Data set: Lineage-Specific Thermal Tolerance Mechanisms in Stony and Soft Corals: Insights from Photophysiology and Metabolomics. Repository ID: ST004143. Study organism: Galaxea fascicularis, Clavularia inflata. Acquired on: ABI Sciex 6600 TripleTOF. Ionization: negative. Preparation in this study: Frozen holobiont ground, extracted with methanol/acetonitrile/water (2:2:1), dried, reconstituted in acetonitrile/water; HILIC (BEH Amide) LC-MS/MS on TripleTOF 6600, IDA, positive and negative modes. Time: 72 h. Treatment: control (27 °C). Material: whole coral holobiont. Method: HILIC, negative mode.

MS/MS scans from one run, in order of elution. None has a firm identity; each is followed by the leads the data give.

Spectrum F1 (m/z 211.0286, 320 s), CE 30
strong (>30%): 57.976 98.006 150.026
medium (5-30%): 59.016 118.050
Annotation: Tentative composition C7H7N4O2S-. This scan alone may not settle the call.
Peaks: 98.006 = C4H4NS- | 57.976 = CNS-

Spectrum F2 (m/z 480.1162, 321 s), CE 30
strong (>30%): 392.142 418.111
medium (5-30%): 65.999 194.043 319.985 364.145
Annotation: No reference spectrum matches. Ranked ion formulas (unconfirmed): C14H27NO15P-, score 0.21.

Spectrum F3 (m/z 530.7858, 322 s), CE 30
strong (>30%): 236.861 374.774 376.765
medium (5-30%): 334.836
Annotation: Reads as inorganic or metal-containing ion. This scan alone may not settle the call.

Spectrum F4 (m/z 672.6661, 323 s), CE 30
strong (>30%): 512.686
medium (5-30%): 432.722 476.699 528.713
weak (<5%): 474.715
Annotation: Reads as inorganic or metal-containing ion. This scan alone may not settle the call.

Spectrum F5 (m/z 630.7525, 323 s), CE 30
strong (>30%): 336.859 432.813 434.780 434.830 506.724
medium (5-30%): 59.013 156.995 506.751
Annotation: Reads as inorganic or metal-containing ion. This scan alone may not settle the call.

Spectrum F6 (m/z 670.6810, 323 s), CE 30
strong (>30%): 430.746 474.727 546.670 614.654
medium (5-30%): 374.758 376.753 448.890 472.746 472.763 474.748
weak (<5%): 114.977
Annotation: Reads as inorganic or metal-containing ion. This scan alone may not settle the call.

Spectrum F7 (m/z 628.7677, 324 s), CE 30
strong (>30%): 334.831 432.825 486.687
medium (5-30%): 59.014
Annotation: Reads as inorganic or metal-containing ion. This scan alone may not settle the call.

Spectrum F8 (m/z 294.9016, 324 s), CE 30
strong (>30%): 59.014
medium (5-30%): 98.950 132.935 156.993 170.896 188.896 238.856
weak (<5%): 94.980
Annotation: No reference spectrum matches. Ranked ion formulas (unconfirmed): C8H5BrClO5-, score 0.43. Small ions: 59.014 C2H3O2-.

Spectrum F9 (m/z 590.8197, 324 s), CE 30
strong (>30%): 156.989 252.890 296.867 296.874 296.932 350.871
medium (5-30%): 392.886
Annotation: Reads as inorganic or metal-containing ion. This scan alone may not settle the call.

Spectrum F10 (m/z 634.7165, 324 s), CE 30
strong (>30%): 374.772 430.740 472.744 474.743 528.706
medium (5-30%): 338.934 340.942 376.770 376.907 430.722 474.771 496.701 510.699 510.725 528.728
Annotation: Reads as inorganic or metal-containing ion.

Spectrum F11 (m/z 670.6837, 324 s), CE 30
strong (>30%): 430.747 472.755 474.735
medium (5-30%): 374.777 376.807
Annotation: Reads as inorganic or metal-containing ion.

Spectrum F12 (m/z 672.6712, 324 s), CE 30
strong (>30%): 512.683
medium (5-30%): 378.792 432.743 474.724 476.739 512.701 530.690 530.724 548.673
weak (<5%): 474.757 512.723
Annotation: Reads as inorganic or metal-containing ion.

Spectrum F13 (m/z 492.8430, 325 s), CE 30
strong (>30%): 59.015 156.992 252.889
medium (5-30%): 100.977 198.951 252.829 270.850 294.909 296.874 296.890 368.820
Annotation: Reads as inorganic or metal-containing ion.

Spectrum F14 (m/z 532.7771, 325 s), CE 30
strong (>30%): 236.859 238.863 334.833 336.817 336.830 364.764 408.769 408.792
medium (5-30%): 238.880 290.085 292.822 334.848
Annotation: Reads as inorganic or metal-containing ion. This scan alone may not settle the call.

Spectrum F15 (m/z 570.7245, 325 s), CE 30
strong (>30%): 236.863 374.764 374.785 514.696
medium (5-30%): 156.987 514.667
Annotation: Reads as inorganic or metal-containing ion. This scan alone may not settle the call.

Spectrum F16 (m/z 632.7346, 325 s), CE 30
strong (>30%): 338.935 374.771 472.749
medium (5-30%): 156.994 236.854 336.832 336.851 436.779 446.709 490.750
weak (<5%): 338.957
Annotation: Reads as inorganic or metal-containing ion.
